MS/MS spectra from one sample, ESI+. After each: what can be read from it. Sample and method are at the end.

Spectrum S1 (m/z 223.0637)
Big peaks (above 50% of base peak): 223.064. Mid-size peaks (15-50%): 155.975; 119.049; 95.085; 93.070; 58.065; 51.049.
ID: Likely inorganic or metal-containing ion. A better scan would help confirm this. Observed at 408 s.

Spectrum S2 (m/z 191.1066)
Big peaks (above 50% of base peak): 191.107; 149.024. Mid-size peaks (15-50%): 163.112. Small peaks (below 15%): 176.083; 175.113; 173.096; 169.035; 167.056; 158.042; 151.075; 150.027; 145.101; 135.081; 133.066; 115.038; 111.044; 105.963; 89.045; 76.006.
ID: Mass differences fit H2O to 173.096, CO to 163.112. Composition C12H15O2+; not identified further. A better scan would help confirm this. Observed at 409 s.

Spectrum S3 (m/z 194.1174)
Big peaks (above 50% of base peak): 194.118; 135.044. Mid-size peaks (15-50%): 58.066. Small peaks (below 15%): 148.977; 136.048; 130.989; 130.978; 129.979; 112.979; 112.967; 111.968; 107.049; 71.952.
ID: Mass differences fit C3H9N to 135.044. Main product ions: 135.044 C8H7O2+, 107.049 C7H7O+, 58.066 C3H8N+. Likely formula C11H16NO2 ([M]+, ion C11H16NO2+). Observed at 411 s.
Ranked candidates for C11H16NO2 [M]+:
  (4-carboxyphenyl)methyl-trimethylazanium, C[N+](C)(C)Cc1ccc(C(=O)O)cc1: 48%
  (3-carboxyphenyl)methyl-trimethylazanium, C[N+](C)(C)Cc1cccc(C(=O)O)c1: 3%
  something else: 49%

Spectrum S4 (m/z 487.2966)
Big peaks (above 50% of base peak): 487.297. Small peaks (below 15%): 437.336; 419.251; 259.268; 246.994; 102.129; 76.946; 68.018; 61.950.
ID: Likely formula C26H44N2O3S ([M+Na]+, ion C26H44N2NaO3S+). Class: Carboxylic acids and derivatives. This ion alone may not settle the call. Observed at 412 s.

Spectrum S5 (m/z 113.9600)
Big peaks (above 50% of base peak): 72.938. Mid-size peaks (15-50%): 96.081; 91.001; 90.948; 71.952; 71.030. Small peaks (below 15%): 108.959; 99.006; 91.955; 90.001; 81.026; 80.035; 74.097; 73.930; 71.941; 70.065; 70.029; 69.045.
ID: No confident formula. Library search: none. Observed at 415 s.

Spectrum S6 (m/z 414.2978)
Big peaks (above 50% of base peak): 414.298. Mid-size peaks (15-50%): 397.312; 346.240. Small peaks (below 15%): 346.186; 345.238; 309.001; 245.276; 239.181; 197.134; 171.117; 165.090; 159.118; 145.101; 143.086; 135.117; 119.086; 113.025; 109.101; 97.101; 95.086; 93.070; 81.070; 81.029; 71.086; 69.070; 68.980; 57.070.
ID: Composition C24H41NNaO3+; not identified further. This ion alone may not settle the call. Observed at 418 s.

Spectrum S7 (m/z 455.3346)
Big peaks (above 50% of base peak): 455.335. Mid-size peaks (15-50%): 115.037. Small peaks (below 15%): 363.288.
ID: Likely formula C24H48O6 ([M+Na]+, ion C24H48NaO6+). Observed at 419 s.

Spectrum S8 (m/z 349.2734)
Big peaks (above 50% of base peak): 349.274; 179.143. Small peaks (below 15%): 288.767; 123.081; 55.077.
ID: Fragment formulas: 179.143 C12H19O+, 123.081 C8H11O+. Best ion formula, uncertain: C22H37O3+. Observed at 420 s.
Ranked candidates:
  12,15-Epoxy-13,14-dimethyleicosa-10,12,14-trienoic acid, CCCCCc1oc(C=CCCCCCCCCC(=O)O)c(C)c1C as [M+H]+: 29%
  Amphidinin A, C=C(C)CC=CC1OC(C)(CC(=C)C(C)CC(O)CC(O)CO)CC1C as [M+H-H2O]+: 5%
  something else: 66%

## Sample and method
Sample origin: Rattus norvegicus
Mass spectrometer: Q Exactive
Preparation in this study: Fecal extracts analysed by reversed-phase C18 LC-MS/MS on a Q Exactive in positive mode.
Material: feces
Setting: chronic disruption of rhythms
Treatment: prebiotic diet
Study: ONR Primary - Rat - fecal
